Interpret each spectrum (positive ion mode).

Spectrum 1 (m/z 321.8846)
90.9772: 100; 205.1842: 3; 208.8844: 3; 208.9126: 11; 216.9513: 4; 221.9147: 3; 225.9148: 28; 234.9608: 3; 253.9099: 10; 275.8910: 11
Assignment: Likely inorganic or metal-containing ion. Confidence 0.80. Observed at 0.7 min.

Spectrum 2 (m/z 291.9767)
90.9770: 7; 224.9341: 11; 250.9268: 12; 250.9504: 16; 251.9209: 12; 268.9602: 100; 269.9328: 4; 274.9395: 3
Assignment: Likely inorganic or metal-containing ion. Confidence 0.80. Observed at 0.7 min.

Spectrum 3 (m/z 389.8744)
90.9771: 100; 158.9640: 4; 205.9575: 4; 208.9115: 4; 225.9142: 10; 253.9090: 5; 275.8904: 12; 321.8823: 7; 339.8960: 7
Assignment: Likely inorganic or metal-containing ion. Confidence 0.80. Observed at 0.7 min.

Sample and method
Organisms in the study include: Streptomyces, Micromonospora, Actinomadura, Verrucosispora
Mass spectrometer: Q Exactive
Medium: medium A1
Extract: ethyl acetate
Material: bacterial culture crude extract
Method: Q Exactive, C18, positive mode
Strain: PTE-060
Time: 7 days
Study: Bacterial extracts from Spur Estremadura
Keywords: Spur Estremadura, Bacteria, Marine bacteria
